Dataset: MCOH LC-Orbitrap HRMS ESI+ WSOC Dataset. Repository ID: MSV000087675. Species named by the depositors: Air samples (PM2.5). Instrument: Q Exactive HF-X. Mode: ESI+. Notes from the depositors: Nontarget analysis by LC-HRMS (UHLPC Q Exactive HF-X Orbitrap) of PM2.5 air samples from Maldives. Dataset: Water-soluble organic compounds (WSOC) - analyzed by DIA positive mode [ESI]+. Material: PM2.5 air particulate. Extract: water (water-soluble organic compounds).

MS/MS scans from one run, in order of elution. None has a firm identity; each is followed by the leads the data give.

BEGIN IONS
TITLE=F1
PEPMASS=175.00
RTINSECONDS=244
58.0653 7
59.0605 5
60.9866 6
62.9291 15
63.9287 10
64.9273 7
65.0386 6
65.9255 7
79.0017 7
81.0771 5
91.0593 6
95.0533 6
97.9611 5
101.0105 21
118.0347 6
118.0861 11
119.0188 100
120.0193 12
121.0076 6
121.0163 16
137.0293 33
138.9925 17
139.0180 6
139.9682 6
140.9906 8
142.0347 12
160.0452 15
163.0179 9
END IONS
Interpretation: Likely inorganic or metal-containing ion. A better scan would help confirm this.

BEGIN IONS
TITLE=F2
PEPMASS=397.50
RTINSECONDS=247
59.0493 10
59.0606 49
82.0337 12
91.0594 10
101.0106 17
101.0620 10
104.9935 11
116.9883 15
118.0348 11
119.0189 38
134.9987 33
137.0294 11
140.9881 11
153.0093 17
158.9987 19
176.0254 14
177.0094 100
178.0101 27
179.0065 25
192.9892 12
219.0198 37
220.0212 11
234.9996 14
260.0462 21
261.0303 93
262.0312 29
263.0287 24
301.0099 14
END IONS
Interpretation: Likely inorganic or metal-containing ion. A better scan would help confirm this.

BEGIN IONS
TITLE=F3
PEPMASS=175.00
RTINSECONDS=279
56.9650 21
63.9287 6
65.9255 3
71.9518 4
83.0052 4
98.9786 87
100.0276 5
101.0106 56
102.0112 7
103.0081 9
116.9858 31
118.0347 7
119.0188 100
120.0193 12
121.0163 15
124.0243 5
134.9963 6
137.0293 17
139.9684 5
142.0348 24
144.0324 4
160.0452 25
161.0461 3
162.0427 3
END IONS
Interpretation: Likely inorganic or metal-containing ion. A better scan would help confirm this.

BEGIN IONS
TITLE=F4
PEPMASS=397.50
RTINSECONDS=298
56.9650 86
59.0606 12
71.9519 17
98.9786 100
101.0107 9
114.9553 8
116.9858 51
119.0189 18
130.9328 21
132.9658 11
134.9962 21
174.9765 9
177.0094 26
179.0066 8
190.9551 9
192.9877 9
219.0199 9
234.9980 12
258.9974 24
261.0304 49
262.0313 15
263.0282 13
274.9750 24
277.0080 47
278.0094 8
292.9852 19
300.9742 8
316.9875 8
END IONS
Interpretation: Likely inorganic or metal-containing ion. A better scan would help confirm this.

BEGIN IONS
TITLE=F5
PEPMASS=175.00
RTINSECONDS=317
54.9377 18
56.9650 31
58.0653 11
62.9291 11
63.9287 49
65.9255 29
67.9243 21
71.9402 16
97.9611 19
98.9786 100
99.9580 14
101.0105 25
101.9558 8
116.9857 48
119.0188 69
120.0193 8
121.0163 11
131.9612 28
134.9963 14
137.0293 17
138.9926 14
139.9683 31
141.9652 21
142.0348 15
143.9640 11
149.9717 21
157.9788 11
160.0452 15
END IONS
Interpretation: Likely inorganic or metal-containing ion.

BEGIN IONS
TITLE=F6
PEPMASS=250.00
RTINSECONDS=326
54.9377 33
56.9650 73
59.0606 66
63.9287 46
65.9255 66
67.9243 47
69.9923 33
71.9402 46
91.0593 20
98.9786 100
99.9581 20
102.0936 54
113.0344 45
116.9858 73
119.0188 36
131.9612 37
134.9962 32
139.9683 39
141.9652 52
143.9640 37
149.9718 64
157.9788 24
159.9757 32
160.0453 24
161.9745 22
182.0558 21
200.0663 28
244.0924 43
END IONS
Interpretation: Likely inorganic or metal-containing ion.

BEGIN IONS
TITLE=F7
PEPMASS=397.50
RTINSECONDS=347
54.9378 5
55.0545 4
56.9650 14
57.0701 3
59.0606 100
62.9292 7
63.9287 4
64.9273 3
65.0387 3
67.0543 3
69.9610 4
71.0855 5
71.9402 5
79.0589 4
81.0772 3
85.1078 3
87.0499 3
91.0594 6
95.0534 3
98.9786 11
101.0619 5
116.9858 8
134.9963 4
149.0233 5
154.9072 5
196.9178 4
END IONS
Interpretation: Likely inorganic or metal-containing ion. A better scan would help confirm this.

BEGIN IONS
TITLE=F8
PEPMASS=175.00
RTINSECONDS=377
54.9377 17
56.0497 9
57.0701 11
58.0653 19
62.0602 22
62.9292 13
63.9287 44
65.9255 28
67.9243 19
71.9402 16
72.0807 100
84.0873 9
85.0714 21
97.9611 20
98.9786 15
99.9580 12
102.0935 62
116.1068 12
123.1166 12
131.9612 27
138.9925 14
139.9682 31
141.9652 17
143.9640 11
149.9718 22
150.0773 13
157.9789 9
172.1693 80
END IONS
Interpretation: Likely inorganic or metal-containing ion. A better scan would help confirm this.
